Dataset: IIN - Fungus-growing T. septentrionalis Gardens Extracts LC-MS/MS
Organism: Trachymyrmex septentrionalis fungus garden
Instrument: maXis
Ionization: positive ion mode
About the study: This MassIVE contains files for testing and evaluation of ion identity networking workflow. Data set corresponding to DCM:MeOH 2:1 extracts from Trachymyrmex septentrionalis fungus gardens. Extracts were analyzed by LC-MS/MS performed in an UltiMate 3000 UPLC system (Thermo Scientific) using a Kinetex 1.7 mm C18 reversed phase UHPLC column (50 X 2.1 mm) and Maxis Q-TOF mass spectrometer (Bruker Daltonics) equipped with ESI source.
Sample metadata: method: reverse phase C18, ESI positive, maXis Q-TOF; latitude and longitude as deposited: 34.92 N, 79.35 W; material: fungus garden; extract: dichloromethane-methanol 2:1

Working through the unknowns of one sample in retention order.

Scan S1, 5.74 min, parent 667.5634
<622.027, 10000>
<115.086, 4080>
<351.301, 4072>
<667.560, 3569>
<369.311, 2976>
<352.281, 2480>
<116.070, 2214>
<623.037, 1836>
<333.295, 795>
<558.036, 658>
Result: C39H75N2O6+; most likely C39H74N2O6 as [M+H]+. No structure assigned. Class: Carboxylic acids and derivatives. A better scan would help confirm this.
Peaks: 115.086 C5H11N2O+; 116.070 C5H10NO2+; 351.301 C21H39N2O2+; 352.281 C21H38NO3+; 369.311 C21H41N2O3+; 667.560 precursor

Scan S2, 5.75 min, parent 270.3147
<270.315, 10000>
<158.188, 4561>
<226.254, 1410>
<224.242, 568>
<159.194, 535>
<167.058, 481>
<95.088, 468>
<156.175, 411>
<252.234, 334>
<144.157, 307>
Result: Ion formula C18H40N+; adduct and structure open.

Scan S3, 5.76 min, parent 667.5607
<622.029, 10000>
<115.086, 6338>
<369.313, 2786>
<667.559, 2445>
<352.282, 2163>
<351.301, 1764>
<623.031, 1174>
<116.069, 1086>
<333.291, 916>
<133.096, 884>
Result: C39H75N2O6+; most likely C39H74N2O6 as [M+H]+. No structure assigned. Class: Carboxylic acids and derivatives.
Peaks: 115.086 C5H11N2O+; 133.096 C5H13N2O2+; 333.291 C21H37N2O+; 351.301 C21H39N2O2+; 352.282 C21H38NO3+; 369.313 C21H41N2O3+; 667.559 precursor

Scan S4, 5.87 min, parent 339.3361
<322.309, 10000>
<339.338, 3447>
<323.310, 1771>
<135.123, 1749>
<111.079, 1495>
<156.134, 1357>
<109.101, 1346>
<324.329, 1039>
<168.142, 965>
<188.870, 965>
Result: Probably FA 17:1 amide of putrescine, C21H42N2O, as [M+H]+.
Peaks: 109.101 C8H13+; 111.079 C7H11O+; 322.309 C21H40NO+; 339.338 precursor

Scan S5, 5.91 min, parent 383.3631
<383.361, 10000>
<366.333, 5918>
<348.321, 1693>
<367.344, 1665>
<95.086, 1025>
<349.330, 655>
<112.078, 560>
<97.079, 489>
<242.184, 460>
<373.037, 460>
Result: Ion formula probably C23H47N2O2+.

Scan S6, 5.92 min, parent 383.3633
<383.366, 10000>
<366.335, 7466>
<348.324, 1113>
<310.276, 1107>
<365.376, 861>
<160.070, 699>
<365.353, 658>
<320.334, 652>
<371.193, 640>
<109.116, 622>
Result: Ion formula probably C23H47N2O2+.
Peaks: 310.276 C19H36NO2+; 348.324 C23H42NO+; 365.353 C23H45N2O+; 366.335 C23H44NO2+; 383.366 precursor

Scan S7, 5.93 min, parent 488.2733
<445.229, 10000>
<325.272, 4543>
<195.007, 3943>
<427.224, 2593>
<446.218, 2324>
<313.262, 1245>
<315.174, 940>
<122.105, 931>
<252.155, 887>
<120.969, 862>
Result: Probably LPE 17:1, C22H44NO7P, as [M+Na]+.
Peaks: 120.969 C2H2O4P+; 252.155 C12H23NNaO3+; 315.174 C16H28O4P+; 427.224 C20H37NaO6P+; 445.229 C20H39NaO7P+

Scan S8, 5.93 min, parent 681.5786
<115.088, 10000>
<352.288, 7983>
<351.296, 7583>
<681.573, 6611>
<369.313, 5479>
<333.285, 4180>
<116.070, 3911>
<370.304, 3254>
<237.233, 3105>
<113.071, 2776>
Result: Ion formula probably C40H77N2O6+.
Possible structures for C40H76N2O6 [M+H]+ (probability): CCCCCCCCCCCCCC(CC(=O)NC(CCCN)C(=O)O)OC(=O)C(O)CCCCCCCCC1CC1CCCCCC, p=0.38; CCCCCCCCCCCCCC(CC(=O)NC(CCCN)C(=O)O)OC(=O)CC(O)CCCCCCCC1CC1CCCCCC, p=0.11; none of these, p=0.51
Peaks: 113.071 C5H9N2O+; 115.088 C5H11N2O+; 116.070 C5H10NO2+; 237.233 C15H29N2+; 681.573 precursor

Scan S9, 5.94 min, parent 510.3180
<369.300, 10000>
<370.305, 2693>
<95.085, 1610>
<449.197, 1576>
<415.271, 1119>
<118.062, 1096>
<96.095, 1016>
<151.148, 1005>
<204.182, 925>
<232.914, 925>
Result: Ion formula probably C24H49NO8P+. Class: Glycerophospholipids.
Peaks: 95.085 C7H11+; 151.148 C11H19+; 369.300 C22H41O4+

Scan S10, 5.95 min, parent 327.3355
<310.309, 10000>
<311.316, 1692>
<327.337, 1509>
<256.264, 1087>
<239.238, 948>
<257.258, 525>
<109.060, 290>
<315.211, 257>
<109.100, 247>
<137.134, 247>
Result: C20H43N2O+; most likely C20H42N2O as [M+H]+. No structure assigned. Class: Fatty Acyls.
Possible structures for C20H42N2O [M+H]+ (probability): palmitoylputrescine, CCCCCCCCCCCCCCCC(=O)NCCCCN, p=0.30; N-(2-aminoethyl)octadecanamide, CCCCCCCCCCCCCCCCCC(=O)NCCN, p=0.04; none of these, p=0.66
Peaks: 239.238 C16H31O+; 256.264 C16H34NO+; 257.258 C15H33N2O+; 310.309 C20H40NO+; 327.337 precursor

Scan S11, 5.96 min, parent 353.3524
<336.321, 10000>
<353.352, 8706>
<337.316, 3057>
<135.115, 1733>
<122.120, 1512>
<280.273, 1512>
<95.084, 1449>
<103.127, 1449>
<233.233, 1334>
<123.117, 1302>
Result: Ion formula probably C22H45N2O+.

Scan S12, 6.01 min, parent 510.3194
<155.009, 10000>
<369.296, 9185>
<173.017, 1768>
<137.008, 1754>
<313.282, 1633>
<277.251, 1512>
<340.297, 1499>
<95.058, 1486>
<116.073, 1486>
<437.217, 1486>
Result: Ion formula probably C24H49NO8P+. A better scan would help confirm this.

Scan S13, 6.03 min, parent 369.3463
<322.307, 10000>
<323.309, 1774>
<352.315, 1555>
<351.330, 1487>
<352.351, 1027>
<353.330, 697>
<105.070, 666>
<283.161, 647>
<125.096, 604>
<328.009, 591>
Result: C22H45N2O2+; most likely C22H44N2O2 as [M+H]+. No structure assigned. Some main peaks are unassigned, so the spectrum may be mixed.

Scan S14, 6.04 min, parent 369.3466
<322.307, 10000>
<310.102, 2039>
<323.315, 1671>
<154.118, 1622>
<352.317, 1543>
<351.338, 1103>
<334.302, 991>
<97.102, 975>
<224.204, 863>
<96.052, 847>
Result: Ion formula probably C22H45N2O2+.
Peaks: 97.102 C7H13+; 322.307 C21H40NO+; 351.338 C22H43N2O+

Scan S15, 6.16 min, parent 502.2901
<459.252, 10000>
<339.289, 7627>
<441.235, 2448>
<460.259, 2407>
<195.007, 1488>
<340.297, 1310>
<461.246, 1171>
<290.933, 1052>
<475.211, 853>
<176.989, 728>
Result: Ion formula C23H46NNaO7P+; adduct and structure open. Class: Glycerophospholipids.
Peaks: 441.235 C21H39NaO6P+

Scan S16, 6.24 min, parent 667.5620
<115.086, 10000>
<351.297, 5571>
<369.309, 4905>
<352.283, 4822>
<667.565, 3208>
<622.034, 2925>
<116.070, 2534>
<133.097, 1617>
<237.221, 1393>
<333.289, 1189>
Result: C39H75N2O6+; most likely C39H74N2O6 as [M+H]+. No structure assigned. Class: Carboxylic acids and derivatives.
Peaks: 115.086 C5H11N2O+; 116.070 C5H10NO2+; 133.097 C5H13N2O2+; 237.221 C16H29O+; 333.289 C21H37N2O+; 352.283 C21H38NO3+; 369.309 C21H41N2O3+; 667.565 precursor

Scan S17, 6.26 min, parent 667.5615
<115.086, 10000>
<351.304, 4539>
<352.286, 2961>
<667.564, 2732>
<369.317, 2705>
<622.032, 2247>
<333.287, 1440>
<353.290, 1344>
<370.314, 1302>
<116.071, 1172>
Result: C39H75N2O6+; most likely C39H74N2O6 as [M+H]+. No structure assigned. Class: Carboxylic acids and derivatives.
Peaks: 115.086 C5H11N2O+; 116.071 C5H10NO2+; 351.304 C26H39+; 352.286 C21H38NO3+; 667.564 precursor

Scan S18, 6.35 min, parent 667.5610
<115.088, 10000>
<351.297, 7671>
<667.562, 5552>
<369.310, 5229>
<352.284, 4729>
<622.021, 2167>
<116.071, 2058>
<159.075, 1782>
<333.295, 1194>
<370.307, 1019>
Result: C39H75N2O6+; most likely C39H74N2O6 as [M+H]+. No structure assigned. Class: Carboxylic acids and derivatives.
Peaks: 115.088 C5H11N2O+; 116.071 C5H10NO2+; 159.075 C6H11N2O3+; 352.284 C21H38NO3+; 369.310 C21H41N2O3+; 667.562 precursor

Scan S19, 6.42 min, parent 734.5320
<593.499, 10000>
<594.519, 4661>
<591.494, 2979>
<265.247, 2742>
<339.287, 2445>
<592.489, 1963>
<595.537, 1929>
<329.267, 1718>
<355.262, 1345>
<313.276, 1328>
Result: Ion formula probably C39H77NO9P+.

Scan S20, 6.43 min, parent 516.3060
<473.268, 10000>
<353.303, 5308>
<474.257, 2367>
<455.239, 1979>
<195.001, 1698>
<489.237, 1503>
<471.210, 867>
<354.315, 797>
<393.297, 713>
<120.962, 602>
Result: Ion formula C24H48NNaO7P+; adduct and structure open.

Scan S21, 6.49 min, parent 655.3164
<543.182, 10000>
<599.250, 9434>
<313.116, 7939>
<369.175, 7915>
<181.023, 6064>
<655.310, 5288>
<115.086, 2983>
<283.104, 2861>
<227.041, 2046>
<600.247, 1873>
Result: Precursor loses C4H8 to 599.250. Small ions: 115.086 C5H11N2O+. No confident formula. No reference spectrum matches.

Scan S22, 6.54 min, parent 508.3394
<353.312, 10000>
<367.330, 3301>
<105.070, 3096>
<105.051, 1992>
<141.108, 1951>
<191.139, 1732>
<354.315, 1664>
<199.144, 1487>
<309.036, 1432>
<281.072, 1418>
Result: Small ions: 105.070 C8H9+. No confident formula. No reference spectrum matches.

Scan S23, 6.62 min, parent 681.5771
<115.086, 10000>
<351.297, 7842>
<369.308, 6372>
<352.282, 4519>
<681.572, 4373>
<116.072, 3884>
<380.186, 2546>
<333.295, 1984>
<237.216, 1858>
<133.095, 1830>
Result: Tentatively CCCCCCCCCCCCCC(CC(=O)NC(CCCN)C(=O)O)OC(=O)CC(O)CCCCCCCC1CC1CCCCCC or a related isomer (C40H76N2O6, [M+H]+). Class: Carboxylic acids and derivatives.
Possible structures for C40H76N2O6 [M+H]+ (probability): CCCCCCCCCCCCCC(CC(=O)NC(CCCN)C(=O)O)OC(=O)CC(O)CCCCCCCC1CC1CCCCCC, p=0.34; CCCCCCCCCCCCCC(CC(=O)NC(CCCN)C(=O)O)OC(=O)C(O)CCCCCCCCC1CC1CCCCCC, p=0.23; none of these, p=0.43
Peaks: 115.086 C5H11N2O+; 116.072 C5H10NO2+; 351.297 C21H39N2O2+; 352.282 C21H38NO3+; 369.308 C21H41N2O3+; 681.572 precursor

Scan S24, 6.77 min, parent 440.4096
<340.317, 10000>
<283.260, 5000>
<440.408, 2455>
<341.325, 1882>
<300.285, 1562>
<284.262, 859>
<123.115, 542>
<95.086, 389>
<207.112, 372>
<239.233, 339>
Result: Ion formula C27H54NO3+; adduct and structure open. A better scan would help confirm this. Some main peaks are unassigned, so the spectrum may be mixed.

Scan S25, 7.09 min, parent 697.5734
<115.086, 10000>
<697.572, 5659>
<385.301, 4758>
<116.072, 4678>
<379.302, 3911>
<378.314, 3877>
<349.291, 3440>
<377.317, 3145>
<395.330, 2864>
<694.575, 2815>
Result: Small ions: 116.072 C5H10NO2+, 115.086 C5H11N2O+. No confident formula. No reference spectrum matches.

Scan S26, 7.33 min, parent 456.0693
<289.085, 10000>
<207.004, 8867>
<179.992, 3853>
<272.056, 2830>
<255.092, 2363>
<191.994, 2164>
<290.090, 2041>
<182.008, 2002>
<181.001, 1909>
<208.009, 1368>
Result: Candidate ion formulas, none certain: C17H18N3O10S+ (100% of fragment height). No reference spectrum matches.

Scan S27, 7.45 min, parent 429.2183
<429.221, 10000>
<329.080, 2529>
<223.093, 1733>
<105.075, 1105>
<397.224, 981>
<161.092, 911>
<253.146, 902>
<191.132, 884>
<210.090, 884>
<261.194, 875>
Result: No confident formula. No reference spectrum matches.

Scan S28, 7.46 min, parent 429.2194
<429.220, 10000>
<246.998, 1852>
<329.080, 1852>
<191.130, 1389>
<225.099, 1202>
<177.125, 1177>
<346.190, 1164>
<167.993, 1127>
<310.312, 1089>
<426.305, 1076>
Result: Ion formula probably C30H30NaO+. This ion alone may not settle the call.

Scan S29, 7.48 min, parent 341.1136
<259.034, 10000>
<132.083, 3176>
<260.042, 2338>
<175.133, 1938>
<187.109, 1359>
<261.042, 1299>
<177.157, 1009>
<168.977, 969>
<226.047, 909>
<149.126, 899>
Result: C19H21N2S2+; most likely C19H20N2S2 as [M+H]+. No structure assigned. Class: Benzothiazoles. A better scan would help confirm this.
Peaks: 132.083 C6H14NS+; 259.034 C13H11N2S2+

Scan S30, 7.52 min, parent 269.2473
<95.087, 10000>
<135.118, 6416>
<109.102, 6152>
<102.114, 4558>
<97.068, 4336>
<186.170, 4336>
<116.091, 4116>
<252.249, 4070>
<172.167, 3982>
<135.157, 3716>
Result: C17H33O2+; most likely C17H32O2 as [M+H]+. No structure assigned. Some main peaks are unassigned, so the spectrum may be mixed.

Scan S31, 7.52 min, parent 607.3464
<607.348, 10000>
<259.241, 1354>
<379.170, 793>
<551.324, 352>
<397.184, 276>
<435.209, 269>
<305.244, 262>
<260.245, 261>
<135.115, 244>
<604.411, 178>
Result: No confident formula. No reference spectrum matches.

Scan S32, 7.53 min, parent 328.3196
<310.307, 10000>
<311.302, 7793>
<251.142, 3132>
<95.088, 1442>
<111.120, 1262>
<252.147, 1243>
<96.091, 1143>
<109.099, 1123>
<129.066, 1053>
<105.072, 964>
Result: Ion formula C20H42NO2+; adduct and structure open. Some main peaks are unassigned, so the spectrum may be mixed.

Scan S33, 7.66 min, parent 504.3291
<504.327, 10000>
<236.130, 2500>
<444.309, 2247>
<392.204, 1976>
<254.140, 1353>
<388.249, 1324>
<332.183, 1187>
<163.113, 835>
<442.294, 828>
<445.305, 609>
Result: Ion formula probably C27H47NNaO6+.
Peaks: 236.130 C13H18NO3+; 254.140 C13H20NO4+; 332.183 C17H27NNaO4+; 392.204 C19H31NNaO6+; 444.309 C25H43NNaO4+; 504.327 precursor

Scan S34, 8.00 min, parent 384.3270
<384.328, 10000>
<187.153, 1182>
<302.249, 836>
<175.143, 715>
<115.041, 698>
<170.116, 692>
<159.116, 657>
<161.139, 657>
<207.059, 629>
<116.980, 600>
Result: Small ions: 161.139 C6H17N4O+. No confident formula. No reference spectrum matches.
